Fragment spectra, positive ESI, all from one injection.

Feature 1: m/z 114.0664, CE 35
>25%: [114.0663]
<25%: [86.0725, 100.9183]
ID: Tentative composition C4H8N3O+. This scan alone may not settle the call. The spectrum may be mixed. Retention 907 s.

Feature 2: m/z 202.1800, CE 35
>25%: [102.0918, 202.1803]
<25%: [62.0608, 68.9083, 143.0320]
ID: [M+H]+ of C11H23NO2, probably 4-Hydroxy-1-(2-hydroxyethyl)-2,2,6,6-tetramethylpiperidine, CC1(C)CC(O)CC(C)(C)N1CCO. (p = 0.77). Retention 907 s.
Peak formulas, by exact mass: 202.1803 precursor | 102.0918 C5H12NO+ loss of C6H12O | 62.0608 C2H8NO+ loss of C9H16O
Ranked candidates for C11H23NO2 [M+H]+: 4-Hydroxy-1-(2-hydroxyethyl)-2,2,6,6-tetramethylpiperidine, CC1(C)CC(O)CC(C)(C)N1CCO, p=77% | something else, p=23%

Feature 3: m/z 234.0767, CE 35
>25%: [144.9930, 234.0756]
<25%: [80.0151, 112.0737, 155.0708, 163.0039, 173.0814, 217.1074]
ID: [M+Na]+ of C7H17NO4S; best candidate, uncertain: C[N+](C)(CCO)CCCS(=O)(=O)[O-]. Class: Organic sulfonic acids and derivatives. (p = 0.59). Retention 911 s.
Peak formulas, by exact mass: 234.0756 precursor | 163.0039 C3H8NaO4S+ loss of C4H9N | 144.9930 C3H6NaO3S+ loss of C4H11NO | 112.0737 C4H11NNaO+ loss of C3H6O3S
Ranked candidates for C7H17NO4S [M+Na]+: C[N+](C)(CCO)CCCS(=O)(=O)[O-], p=59% | something else, p=41%

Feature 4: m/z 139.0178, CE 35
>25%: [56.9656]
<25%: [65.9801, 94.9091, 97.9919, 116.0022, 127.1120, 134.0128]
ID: Reads as calcium adduct ion (CaC4H7N2O+). This scan alone may not settle the call. (p = 0.90). Retention 914 s.

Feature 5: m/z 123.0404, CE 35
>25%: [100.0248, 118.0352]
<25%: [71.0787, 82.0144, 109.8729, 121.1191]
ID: Reads as magnesium adduct ion (MgC4H7N2O+). (p = 0.89). Retention 914 s.

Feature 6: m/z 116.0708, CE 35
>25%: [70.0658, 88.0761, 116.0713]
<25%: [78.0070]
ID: C5H10NO2+; most likely C5H9NO2 as [M+H]+. No structure assigned. (p = 0.72). Retention 914 s.
Peak formulas, by exact mass: 116.0713 precursor | 88.0761 C4H10NO+ loss of CO | 70.0658 C4H8N+ loss of CH2O2
Ranked candidates for C5H9NO2 [M+H]+: Proline, O=C(O)C1CCCN1, p=27% | something else, p=73%

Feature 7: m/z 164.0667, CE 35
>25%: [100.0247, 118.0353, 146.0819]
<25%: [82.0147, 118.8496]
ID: Reads as magnesium adduct ion (MgC6H10N3O+). (p = 0.65). Retention 921 s.

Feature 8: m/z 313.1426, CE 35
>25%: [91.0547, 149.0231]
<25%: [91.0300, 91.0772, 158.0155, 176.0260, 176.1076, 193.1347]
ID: Likely Benzyl butyl phthalate, CCCCOC(=O)c1ccccc1C(=O)OCc1ccccc1 or a close isomer (C19H20O4, [M+H]+). Class: Benzene and substituted derivatives. (p = 0.86). Retention 921 s.
Peak formulas, by exact mass: 149.0231 C8H5O3+ loss of C11H16O | 91.0547 C7H7+
Ranked candidates for C19H20O4 [M+H]+: Benzyl butyl phthalate, CCCCOC(=O)c1ccccc1C(=O)OCc1ccccc1, p=86% | something else, p=14%

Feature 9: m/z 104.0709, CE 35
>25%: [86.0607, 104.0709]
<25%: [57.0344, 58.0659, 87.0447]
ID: [M+H]+ of C4H9NO2; best candidate, uncertain: 3-aminoisobutanoic acid, CC(CN)C(=O)O. (p = 0.62). Retention 928 s.
Peak formulas, by exact mass: 104.0709 precursor | 87.0447 C4H7O2+ loss of NH3 | 86.0607 C4H8NO+ loss of H2O | 58.0659 C3H8N+ loss of CH2O2 | 57.0344 C3H5O+ loss of CH5NO
Ranked candidates for C4H9NO2 [M+H]+: 3-aminoisobutanoic acid, CC(CN)C(=O)O, p=62% | something else, p=38%

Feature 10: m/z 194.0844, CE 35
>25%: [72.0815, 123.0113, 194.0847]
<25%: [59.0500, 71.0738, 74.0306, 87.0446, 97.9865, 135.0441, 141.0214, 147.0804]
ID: Tentative composition C7H16NO3S+. (p = 0.77). Retention 928 s.
Peak formulas, by exact mass: 194.0847 precursor | 123.0113 C3H7O3S+ loss of C4H9N | 87.0446 C4H7O2+ loss of C3H9NOS | 72.0815 C4H10N+ loss of C3H6O3S | 59.0500 C3H7O+ loss of C4H9NO2S

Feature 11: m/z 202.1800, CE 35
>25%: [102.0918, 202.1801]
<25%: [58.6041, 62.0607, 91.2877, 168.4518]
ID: Likely 4-Hydroxy-1-(2-hydroxyethyl)-2,2,6,6-tetramethylpiperidine, CC1(C)CC(O)CC(C)(C)N1CCO or a close isomer (C11H23NO2, [M+H]+). (p = 0.74) The spectrum may be mixed. Retention 932 s.
Peak formulas, by exact mass: 202.1801 precursor | 102.0918 C5H12NO+ loss of C6H12O | 62.0607 C2H8NO+ loss of C9H16O
Ranked candidates for C11H23NO2 [M+H]+: 4-Hydroxy-1-(2-hydroxyethyl)-2,2,6,6-tetramethylpiperidine, CC1(C)CC(O)CC(C)(C)N1CCO, p=35% | something else, p=65%

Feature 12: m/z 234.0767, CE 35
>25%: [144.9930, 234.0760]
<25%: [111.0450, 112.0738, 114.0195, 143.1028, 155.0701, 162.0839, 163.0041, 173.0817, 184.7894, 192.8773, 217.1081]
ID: [M+Na]+ of C7H17NO4S; best candidate, uncertain: C[N+](C)(CCO)CCCS(=O)(=O)[O-]. Class: Organic sulfonic acids and derivatives. (p = 0.59). Retention 935 s.
Peak formulas, by exact mass: 234.0760 precursor | 163.0041 C3H8NaO4S+ loss of C4H9N | 144.9930 C3H6NaO3S+ loss of C4H11NO | 112.0738 C4H11NNaO+ loss of C3H6O3S
Ranked candidates for C7H17NO4S [M+Na]+: C[N+](C)(CCO)CCCS(=O)(=O)[O-], p=59% | something else, p=41%

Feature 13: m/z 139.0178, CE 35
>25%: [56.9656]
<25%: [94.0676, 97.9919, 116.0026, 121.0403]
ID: Reads as calcium adduct ion (CaC4H7N2O+). This scan alone may not settle the call. (p = 0.90). Retention 939 s.

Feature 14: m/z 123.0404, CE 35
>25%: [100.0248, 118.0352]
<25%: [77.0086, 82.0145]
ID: Reads as magnesium adduct ion (MgC4H7N2O+). (p = 0.90). Retention 939 s.

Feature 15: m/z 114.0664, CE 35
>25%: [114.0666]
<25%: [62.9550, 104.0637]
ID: Tentative composition C4H8N3O+. This ion alone may not settle the call. The spectrum may be mixed. Retention 943 s.

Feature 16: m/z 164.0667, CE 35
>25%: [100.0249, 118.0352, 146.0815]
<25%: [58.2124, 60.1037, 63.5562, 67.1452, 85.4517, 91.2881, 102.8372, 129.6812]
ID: Reads as magnesium adduct ion (MgC6H10N3O+). (p = 0.65). Retention 946 s.

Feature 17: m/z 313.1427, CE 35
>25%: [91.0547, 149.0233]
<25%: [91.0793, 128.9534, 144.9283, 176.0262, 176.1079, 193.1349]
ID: Tentatively Benzyl butyl phthalate, CCCCOC(=O)c1ccccc1C(=O)OCc1ccccc1 or a related isomer (C19H20O4, [M+H]+). This spectrum alone may not be enough to confirm it. (p = 0.60). Retention 946 s.
Peak formulas, by exact mass: 149.0233 C8H5O3+ loss of C11H16O | 91.0547 C7H7+
Ranked candidates for C19H20O4 [M+H]+: Benzyl butyl phthalate, CCCCOC(=O)c1ccccc1C(=O)OCc1ccccc1, p=60% | something else, p=40%

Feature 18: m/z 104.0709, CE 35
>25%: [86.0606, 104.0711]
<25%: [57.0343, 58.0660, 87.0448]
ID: [M+H]+ of C4H9NO2; best candidate, uncertain: 3-aminoisobutanoic acid, CC(CN)C(=O)O. (p = 0.62). Retention 950 s.
Peak formulas, by exact mass: 104.0711 precursor | 87.0448 C4H7O2+ loss of NH3 | 86.0606 C4H8NO+ loss of H2O | 58.0660 C3H8N+ loss of CH2O2 | 57.0343 C3H5O+ loss of CH5NO
Ranked candidates for C4H9NO2 [M+H]+: 3-aminoisobutanoic acid, CC(CN)C(=O)O, p=62% | something else, p=38%

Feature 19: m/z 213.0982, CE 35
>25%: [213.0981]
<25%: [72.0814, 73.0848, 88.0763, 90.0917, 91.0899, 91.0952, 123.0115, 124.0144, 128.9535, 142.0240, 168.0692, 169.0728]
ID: Composition C7H18NO4S+; not identified further. The selected precursor is its M+1 isotope peak. Retention 957 s.

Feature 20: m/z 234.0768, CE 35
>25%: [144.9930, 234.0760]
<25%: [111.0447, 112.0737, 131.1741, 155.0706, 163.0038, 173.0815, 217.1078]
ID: [M+Na]+ of C7H17NO4S; best candidate, uncertain: C[N+](C)(CCO)CCCS(=O)(=O)[O-]. Class: Organic sulfonic acids and derivatives. (p = 0.59). Retention 960 s.
Peak formulas, by exact mass: 234.0760 precursor | 163.0038 C3H8NaO4S+ loss of C4H9N | 144.9930 C3H6NaO3S+ loss of C4H11NO | 112.0737 C4H11NNaO+ loss of C3H6O3S
Ranked candidates for C7H17NO4S [M+Na]+: C[N+](C)(CCO)CCCS(=O)(=O)[O-], p=59% | something else, p=41%

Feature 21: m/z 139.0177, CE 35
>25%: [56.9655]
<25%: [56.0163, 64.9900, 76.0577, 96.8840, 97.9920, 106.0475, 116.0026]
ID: Reads as calcium adduct ion (CaC4H7N2O+). This scan alone may not settle the call. (p = 0.90). Retention 963 s.

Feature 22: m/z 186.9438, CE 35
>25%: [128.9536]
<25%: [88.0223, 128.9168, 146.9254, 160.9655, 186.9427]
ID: Likely inorganic or metal-containing ion. (p = 0.80). Retention 964 s.

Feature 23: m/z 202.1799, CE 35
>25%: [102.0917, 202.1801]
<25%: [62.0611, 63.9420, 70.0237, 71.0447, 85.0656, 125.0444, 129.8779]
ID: [M+H]+ of C11H23NO2; best candidate, uncertain: 4-Hydroxy-1-(2-hydroxyethyl)-2,2,6,6-tetramethylpiperidine, CC1(C)CC(O)CC(C)(C)N1CCO. This scan alone may not settle the call. (p = 0.63) The spectrum may be mixed. Retention 964 s.
Peak formulas, by exact mass: 202.1801 precursor | 102.0917 C5H12NO+ loss of C6H12O | 85.0656 C5H9O+ loss of C6H15NO
Ranked candidates for C11H23NO2 [M+H]+: 4-Hydroxy-1-(2-hydroxyethyl)-2,2,6,6-tetramethylpiperidine, CC1(C)CC(O)CC(C)(C)N1CCO, p=63% | 1-(2-hydroxyethyl)-2,2,5,6-tetramethylpiperidin-4-ol, CC1C(O)CC(C)(C)N(CCO)C1C, p=4% | something else, p=33%

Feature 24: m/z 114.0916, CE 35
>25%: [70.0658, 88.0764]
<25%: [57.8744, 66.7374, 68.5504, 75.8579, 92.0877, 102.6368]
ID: C6H12NO+; most likely C6H11NO as [M+H]+. No structure assigned. (p = 0.72) The spectrum may be mixed. Retention 967 s.
Peak formulas, by exact mass: 88.0764 C4H10NO+ loss of C2H2 | 70.0658 C4H8N+ loss of C2H4O
Ranked candidates for C6H11NO [M+H]+: 2,4,5-trimethyl-2,5-dihydro-1,3-oxazole, CC1=NC(C)OC1C, p=26% | something else, p=74%

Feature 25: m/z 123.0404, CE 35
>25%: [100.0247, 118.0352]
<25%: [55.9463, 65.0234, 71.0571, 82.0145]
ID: Reads as magnesium adduct ion (MgC4H7N2O+). (p = 0.89). Retention 967 s.

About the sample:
Species: Mus musculus
Acquired on: Thermo Q Exactive Orbitrap
Material: fetal brain
Genotype: Akita diabetic dam
Health: diabetic pregnancy (hyperglycemic)
Treatment: 13C-glucose infusion of dam for 3 hours
Time: embryonic day 18
Data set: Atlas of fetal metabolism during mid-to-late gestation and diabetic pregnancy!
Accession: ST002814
